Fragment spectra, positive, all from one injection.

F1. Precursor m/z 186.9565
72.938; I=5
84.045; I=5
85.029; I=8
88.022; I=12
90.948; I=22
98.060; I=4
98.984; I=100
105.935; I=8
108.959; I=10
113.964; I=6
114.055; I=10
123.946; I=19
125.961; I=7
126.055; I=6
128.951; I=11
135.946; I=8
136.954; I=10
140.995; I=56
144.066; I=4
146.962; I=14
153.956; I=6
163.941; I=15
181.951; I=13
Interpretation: Reads as inorganic or metal-containing ion. Elutes at 7.1 min.

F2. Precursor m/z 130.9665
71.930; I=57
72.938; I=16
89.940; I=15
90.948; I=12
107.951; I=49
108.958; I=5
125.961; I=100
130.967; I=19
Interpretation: Reads as inorganic or metal-containing ion. Elutes at 7.1 min.

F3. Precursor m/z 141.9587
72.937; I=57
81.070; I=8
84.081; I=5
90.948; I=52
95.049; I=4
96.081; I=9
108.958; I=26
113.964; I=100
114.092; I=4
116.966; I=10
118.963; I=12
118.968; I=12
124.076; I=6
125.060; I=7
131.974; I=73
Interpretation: Reads as inorganic or metal-containing ion. Elutes at 7.1 min.

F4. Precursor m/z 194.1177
107.049; I=13 C7H7O+
135.044; I=100 C8H7O2+
194.118; I=99 C11H16NO2+ (precursor)
Interpretation: Ion formula C11H16NO2+; adduct and structure open. Elutes at 7.2 min.

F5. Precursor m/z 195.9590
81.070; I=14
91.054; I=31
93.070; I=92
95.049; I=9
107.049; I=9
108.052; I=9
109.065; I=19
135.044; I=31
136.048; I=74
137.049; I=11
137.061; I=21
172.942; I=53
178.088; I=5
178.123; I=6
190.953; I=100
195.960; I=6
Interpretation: No confident match or formula. Elutes at 7.2 min.

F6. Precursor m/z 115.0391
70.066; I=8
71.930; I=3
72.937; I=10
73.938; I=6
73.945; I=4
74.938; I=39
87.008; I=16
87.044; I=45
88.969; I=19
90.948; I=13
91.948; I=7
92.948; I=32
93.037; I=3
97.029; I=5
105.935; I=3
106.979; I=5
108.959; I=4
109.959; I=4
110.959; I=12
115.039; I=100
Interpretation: Losses from the precursor: H2O to 97.029, CO to 87.044, C2H4 to 87.008. Low-mass fragments fit 97.029 C5H5O2+, 87.044 C4H7O2+, 87.008 C3H3O3+. Elutes at 7.3 min.

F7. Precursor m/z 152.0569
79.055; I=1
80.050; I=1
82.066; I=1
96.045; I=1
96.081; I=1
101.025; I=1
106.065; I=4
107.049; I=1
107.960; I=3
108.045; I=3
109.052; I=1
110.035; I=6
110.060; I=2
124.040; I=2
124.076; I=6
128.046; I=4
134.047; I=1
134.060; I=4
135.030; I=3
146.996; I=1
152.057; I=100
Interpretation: Ion formula C5H6N5O+; adduct and structure open. Elutes at 7.3 min.

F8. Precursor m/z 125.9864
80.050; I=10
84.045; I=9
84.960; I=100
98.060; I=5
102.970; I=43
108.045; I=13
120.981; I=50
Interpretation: Probably not a sample metabolite as such: calcium adduct ion, CaC3H4NO2+. Elutes at 7.3 min.

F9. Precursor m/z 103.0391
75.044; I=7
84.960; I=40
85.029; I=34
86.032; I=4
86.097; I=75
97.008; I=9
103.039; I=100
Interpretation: Losses from the precursor: H2O to 85.029. Low-mass fragments fit 85.029 C4H5O2+, 75.044 C3H7O2+. Elutes at 7.4 min.

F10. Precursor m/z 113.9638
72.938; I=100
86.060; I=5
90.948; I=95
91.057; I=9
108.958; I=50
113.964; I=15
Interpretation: Probably not a sample metabolite as such: iron adduct ion, FeC2H4NO+. Elutes at 7.4 min.

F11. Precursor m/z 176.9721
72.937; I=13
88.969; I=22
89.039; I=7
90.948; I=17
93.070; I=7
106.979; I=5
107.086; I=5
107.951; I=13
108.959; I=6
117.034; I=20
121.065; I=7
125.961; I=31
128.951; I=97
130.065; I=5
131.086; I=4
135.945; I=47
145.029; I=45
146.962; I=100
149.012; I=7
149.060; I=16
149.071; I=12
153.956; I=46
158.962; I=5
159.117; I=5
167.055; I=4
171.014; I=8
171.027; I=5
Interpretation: Reads as inorganic or metal-containing ion. Elutes at 7.4 min.

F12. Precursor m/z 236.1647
86.097; I=55 C5H12N+
100.112; I=34 C6H14N+
101.120; I=4
105.070; I=36 C8H9+
107.049; I=6 C7H7O+
115.964; I=5
131.086; I=14 C10H11+
133.065; I=23 C9H9O+
135.044; I=28 C8H7O2+
149.060; I=9 C9H9O2+
177.055; I=75
203.939; I=6
213.923; I=11
236.165; I=100 C14H22NO2+ (precursor)
Interpretation: Ion formula probably C14H22NO2+. Elutes at 7.4 min.
Ranked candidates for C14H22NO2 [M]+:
  (4-carboxyphenyl)methyl-triethylazanium, CC[N+](CC)(CC)Cc1ccc(C(=O)O)cc1 0.10
  [carboxy(phenyl)methyl]-triethylazanium, CC[N+](CC)(CC)C(C(=O)O)c1ccccc1 0.07
  not listed 0.83

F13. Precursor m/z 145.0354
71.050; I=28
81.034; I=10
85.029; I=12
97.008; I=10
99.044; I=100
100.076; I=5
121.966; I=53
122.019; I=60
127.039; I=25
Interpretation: Low-mass fragments fit 85.029 C4H5O2+, 71.050 C4H7O+. Elutes at 7.4 min.

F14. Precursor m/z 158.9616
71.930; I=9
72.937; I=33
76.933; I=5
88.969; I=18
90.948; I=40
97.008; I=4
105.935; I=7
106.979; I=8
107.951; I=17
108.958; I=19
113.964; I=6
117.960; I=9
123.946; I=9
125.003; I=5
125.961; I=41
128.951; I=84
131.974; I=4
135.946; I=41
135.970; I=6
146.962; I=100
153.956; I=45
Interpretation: Reads as inorganic or metal-containing ion. Elutes at 7.5 min.

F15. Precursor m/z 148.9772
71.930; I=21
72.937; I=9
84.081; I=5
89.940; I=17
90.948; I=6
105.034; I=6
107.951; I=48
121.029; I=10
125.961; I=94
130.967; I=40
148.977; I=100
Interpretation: Probably not a sample metabolite as such: iron adduct ion, FeC2H7NO3+. Elutes at 7.5 min.

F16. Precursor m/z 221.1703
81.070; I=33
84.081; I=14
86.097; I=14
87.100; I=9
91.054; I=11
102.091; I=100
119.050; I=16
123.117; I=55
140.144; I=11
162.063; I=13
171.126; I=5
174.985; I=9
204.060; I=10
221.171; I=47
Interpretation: Low-mass fragments fit 86.097 C5H12N+. Elutes at 7.5 min.

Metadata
Species named by the depositors: Solanum lycopersicum
Instrument: Q Exactive
Sample metadata: material: soil; extract: methanol-water (1:1); method: Scherzo column, positive ESI, Q Exactive
Dataset: Tomato Endophyte Positive Mode
Keywords: Tomato, Endophyte
